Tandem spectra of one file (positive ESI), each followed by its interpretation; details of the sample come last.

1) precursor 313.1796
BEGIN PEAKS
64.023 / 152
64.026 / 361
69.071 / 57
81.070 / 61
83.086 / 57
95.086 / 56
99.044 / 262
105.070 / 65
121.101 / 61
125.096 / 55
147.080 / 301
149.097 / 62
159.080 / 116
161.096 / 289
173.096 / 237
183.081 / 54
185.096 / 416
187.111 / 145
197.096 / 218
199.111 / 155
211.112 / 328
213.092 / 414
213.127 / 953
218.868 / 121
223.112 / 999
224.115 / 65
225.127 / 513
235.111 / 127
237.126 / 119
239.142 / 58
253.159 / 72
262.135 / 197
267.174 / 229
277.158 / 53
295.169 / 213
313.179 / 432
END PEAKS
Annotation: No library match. Formula: undetermined. Low-mass fragments fit 149.097 C10H13O+, 147.080 C10H11O+, 125.096 C8H13O+, 121.101 C9H13+, 105.070 C8H9+, 99.044 C5H7O2+, 95.086 C7H11+, 83.086 C6H11+, 81.070 C6H9+. It comes off at 5.4 min.

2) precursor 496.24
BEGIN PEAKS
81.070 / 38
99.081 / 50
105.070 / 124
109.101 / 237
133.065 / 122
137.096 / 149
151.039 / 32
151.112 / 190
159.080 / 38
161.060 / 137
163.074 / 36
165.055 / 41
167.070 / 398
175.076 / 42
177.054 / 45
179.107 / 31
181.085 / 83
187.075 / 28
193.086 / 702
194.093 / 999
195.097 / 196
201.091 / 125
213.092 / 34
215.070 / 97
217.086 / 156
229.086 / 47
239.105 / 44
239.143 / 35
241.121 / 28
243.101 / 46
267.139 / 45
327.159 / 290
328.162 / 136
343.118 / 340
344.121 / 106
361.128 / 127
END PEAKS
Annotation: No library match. Formula: undetermined. Low-mass fragments fit 151.112 C10H15O+, 137.096 C9H13O+, 109.101 C8H13+, 105.070 C8H9+, 99.081 C6H11O+. It comes off at 5.3 min.

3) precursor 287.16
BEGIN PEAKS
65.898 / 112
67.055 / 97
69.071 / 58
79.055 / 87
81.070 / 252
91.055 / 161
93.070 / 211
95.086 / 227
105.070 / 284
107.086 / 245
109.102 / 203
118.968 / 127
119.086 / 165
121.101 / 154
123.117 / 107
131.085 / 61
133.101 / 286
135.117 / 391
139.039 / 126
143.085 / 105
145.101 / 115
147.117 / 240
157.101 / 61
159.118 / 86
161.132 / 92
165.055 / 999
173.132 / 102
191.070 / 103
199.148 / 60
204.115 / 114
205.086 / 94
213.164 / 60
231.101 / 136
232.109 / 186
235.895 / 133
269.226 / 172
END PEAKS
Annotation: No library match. Formula: undetermined. Low-mass fragments fit 173.132 C13H17+, 161.132 C12H17+, 147.117 C11H15+, 145.101 C11H13+, 139.039 C7H7O3+, 135.117 C10H15+, 133.101 C10H13+, 131.085 C10H11+, 123.117 C9H15+, 121.101 C9H13+, 119.086 C9H11+, 109.102 C8H13+, 107.086 C8H11+, 105.070 C8H9+, 95.086 C7H11+, 93.070 C7H9+, 91.055 C7H7+, 81.070 C6H9+, 79.055 C6H7+, 67.055 C5H7+. Commonly read as 91.055 (benzyl or tropylium), though other structures fit. It comes off at 5.4 min.

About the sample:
Organism: Euphorbiaceae
Acquired on: Q-Exactive Plus
Preparation in this study: Crude EtOAc extracts of plant material; LC-MS/MS on Q-Exactive Plus, data-dependent MS2, positive ionisation.
Material: plant crude extract
Method: Q-Exactive Plus, ddMS2, positive mode
Extract: ethyl acetate
Setting: New Caledonia
Data set: New Caledonian Euphorbiaceae part2
MassIVE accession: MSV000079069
